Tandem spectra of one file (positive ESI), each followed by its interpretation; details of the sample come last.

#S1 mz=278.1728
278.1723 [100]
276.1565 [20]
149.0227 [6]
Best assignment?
Tentative composition C14H25NNaO3+. Retention time: 5.8 min.

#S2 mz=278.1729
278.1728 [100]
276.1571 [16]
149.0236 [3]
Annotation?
Tentative composition C14H25NNaO3+. Retention time: 5.8 min.

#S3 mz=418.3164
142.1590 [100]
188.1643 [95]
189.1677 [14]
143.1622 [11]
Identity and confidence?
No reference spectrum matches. Formula candidates: C22H44NO6+, score 0.61. Under C22H44NO6+: main product ions: 188.1643 C10H22NO2+, 142.1590 C9H20N+. Retention time: 5.8 min.

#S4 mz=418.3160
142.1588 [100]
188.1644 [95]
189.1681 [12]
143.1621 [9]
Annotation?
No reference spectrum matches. Formula candidates: C22H44NO6+, score 0.60. Under C22H44NO6+: main product ions: 188.1644 C10H22NO2+, 142.1588 C9H20N+. Retention time: 5.9 min.

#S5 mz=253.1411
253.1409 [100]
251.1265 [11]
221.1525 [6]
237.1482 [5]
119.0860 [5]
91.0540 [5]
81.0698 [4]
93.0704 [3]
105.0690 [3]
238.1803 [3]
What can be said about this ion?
Composition C12H22NaO4+; not identified further. This scan alone may not settle the call. Retention time: 5.9 min.

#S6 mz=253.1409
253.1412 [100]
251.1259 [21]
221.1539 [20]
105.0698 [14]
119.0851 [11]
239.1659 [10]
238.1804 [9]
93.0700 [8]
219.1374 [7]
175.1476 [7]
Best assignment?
C12H22NaO4+; most likely C12H22O4 as [M+Na]+. No structure assigned. Retention time: 5.9 min.

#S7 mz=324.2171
324.2173 [100] precursor
322.2010 [31]
306.2073 [22]
70.0652 [16] C4H8N+
154.0874 [16]
289.1804 [15] C18H25O3+ (H2O + NH3 lost)
195.1385 [15] C12H19O2+
95.0489 [11] C6H7O+
138.0541 [9] C7H8NO2+
121.0289 [7] C7H5O2+
Best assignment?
Composition C18H30NO4+; not identified further. Retention time: 6.0 min.

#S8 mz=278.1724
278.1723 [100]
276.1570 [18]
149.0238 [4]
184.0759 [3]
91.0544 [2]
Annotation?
Tentative composition C14H25NNaO3+. Retention time: 6.0 min.

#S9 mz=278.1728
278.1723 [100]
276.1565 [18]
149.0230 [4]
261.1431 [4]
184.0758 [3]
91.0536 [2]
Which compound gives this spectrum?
Tentative composition C14H25NNaO3+. Retention time: 6.1 min.

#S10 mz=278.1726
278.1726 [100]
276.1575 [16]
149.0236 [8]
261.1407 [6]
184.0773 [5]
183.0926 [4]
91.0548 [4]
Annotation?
Tentative composition C14H25NNaO3+. Retention time: 6.1 min.

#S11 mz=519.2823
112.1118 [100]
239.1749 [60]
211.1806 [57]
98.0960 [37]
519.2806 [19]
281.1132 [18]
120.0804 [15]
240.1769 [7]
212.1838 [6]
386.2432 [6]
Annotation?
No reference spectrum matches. Formula: undetermined. Small ions: 120.0804 C8H10N+, 112.1118 C7H14N+, 98.0960 C6H12N+. Retention time: 6.3 min.

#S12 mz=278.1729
278.1724 [100] precursor
261.1461 [5] C14H22NaO3+ (NH3 lost)
276.1568 [4]
149.0235 [4]
79.0536 [2] C6H7+
93.0702 [2] C7H9+
95.0857 [2] C7H11+
Which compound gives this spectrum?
C14H25NNaO3+; most likely C14H25NO3 as [M+Na]+. No structure assigned. Retention time: 6.3 min.

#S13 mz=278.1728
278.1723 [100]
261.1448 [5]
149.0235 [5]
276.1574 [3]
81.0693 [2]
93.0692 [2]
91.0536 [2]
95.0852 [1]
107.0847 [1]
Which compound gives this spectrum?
C14H25NNaO3+; most likely C14H25NO3 as [M+Na]+. No structure assigned. Retention time: 6.3 min.

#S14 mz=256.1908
240.1958 [100]
221.1542 [93] C14H21O2+ (H2O + NH3 lost)
121.1009 [73] C9H13+
197.1538 [73] C12H21O2+ (C2H5NO lost)
161.1326 [63] C12H17+ (C2H9NO3 lost)
256.1912 [56] precursor
239.1644 [55] C14H23O3+ (NH3 lost)
95.0856 [51] C7H11+
93.0699 [49] C7H9+
79.0539 [46] C6H7+
What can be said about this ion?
Composition C14H26NO3+; not identified further. Retention time: 6.3 min.

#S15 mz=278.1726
278.1724 [100] precursor
276.1586 [3]
149.0229 [2]
261.1465 [2] C14H22NaO3+ (NH3 lost)
91.0544 [1] C7H7+
93.0700 [1] C7H9+
81.0693 [1] C6H9+
95.0855 [1] C7H11+
107.0854 [1] C8H11+
What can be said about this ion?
C14H25NNaO3+; most likely C14H25NO3 as [M+Na]+. No structure assigned. Retention time: 6.4 min.

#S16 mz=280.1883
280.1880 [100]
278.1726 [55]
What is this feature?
Tentative composition C14H27NNaO3+. Retention time: 6.4 min.

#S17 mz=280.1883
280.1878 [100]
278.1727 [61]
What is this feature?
Tentative composition C14H27NNaO3+. Retention time: 6.5 min.

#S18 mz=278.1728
278.1727 [100] precursor
261.1462 [1] C14H22NaO3+ (NH3 lost)
81.0700 [1] C6H9+
149.0233 [1]
95.0843 [1]
91.0540 [1] C7H7+
93.0696 [1] C7H9+
79.0538 [1] C6H7+
Which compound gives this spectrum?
C14H25NNaO3+; most likely C14H25NO3 as [M+Na]+. No structure assigned. Retention time: 6.5 min.

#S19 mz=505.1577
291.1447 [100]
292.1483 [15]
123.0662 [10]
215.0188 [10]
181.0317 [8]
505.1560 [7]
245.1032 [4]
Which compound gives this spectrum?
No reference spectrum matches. Formula candidates: C23H29N4O5S2+, score 0.17. Small ions: 123.0662 C5H7N4+. Retention time: 6.5 min.

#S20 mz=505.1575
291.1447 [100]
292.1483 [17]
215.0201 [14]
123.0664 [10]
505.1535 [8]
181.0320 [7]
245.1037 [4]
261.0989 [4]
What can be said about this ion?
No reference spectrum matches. Formula candidates: C23H29N4O5S2+, score 0.18. Small ions: 123.0664 C5H7N4+. Retention time: 6.5 min.

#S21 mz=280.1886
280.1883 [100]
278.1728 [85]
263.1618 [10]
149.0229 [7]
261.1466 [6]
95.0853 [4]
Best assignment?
Tentative composition C14H27NNaO3+. Retention time: 6.6 min.

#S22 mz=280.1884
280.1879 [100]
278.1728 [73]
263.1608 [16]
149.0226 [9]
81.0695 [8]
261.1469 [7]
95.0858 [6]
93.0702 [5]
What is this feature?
Tentative composition C14H27NNaO3+. Retention time: 6.6 min.

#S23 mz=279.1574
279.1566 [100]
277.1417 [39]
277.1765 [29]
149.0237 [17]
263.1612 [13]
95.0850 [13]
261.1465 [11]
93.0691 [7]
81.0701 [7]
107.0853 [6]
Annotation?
Tentative composition C14H24NaO4+. Retention time: 6.6 min.

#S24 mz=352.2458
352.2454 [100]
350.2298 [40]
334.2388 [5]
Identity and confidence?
Tentative composition C18H35NNaO4+. Retention time: 6.6 min.

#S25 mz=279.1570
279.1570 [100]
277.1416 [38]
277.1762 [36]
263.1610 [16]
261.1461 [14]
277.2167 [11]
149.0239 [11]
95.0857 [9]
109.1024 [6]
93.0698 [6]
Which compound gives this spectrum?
Tentative composition C14H24NaO4+. Retention time: 6.6 min.

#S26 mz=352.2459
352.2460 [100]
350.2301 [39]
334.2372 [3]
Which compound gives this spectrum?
Tentative composition C18H35NNaO4+. Retention time: 6.7 min.

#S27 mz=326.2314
326.2302 [100] precursor
109.1013 [8] C8H13+
95.0860 [8] C7H11+
275.2009 [6]
93.0707 [6] C7H9+
292.2275 [6]
291.1954 [5]
310.2370 [5]
293.2104 [5]
79.0545 [4] C6H7+
Which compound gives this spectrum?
C16H33NNaO4+; most likely C16H33NO4 as [M+Na]+. No structure assigned. This ion alone may not settle the call. Retention time: 6.7 min.

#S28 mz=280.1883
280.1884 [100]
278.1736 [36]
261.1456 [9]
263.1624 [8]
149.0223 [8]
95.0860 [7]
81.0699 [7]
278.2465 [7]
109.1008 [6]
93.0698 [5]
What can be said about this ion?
Tentative composition C14H27NNaO3+. Retention time: 6.7 min.

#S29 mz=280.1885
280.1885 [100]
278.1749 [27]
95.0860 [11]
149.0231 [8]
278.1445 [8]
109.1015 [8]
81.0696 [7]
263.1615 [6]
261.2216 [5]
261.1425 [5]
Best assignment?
Tentative composition C14H27NNaO3+. Retention time: 6.7 min.

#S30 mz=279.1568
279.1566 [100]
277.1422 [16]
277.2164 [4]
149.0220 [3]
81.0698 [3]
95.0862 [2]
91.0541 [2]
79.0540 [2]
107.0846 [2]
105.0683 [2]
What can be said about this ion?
C14H24NaO4+; most likely C14H24O4 as [M+Na]+. No structure assigned. Retention time: 6.9 min.

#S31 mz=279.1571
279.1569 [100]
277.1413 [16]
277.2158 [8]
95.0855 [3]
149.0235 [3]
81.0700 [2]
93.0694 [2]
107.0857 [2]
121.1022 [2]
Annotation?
C14H24NaO4+; most likely C14H24O4 as [M+Na]+. No structure assigned. Retention time: 6.9 min.

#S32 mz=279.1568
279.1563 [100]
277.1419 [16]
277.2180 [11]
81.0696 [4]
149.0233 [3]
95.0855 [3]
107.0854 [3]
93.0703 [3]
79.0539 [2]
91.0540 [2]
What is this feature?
C14H24NaO4+; most likely C14H24O4 as [M+Na]+. No structure assigned. Retention time: 6.9 min.

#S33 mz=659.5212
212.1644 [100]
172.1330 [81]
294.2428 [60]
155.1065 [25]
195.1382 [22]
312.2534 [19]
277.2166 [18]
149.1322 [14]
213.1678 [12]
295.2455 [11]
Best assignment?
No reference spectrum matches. Formula: undetermined. Small ions: 172.1330 C9H18NO2+, 155.1065 C9H15O2+, 149.1322 C11H17+. Retention time: 7.0 min.

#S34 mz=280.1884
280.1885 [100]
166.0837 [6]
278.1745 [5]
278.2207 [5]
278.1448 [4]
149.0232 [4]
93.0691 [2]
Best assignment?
C14H27NNaO3+; most likely C14H27NO3 as [M+Na]+. No structure assigned. Retention time: 7.0 min.

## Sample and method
Sample origin: Burkholderia cenocepacia
Mass spectrometer: impact II
Method: positive mode, impact II
Strain: K56-2
Genotype: hmgA mutant (pyomelanin-producing)
Medium: synthetic CF sputum medium (SCFM2)
Dataset: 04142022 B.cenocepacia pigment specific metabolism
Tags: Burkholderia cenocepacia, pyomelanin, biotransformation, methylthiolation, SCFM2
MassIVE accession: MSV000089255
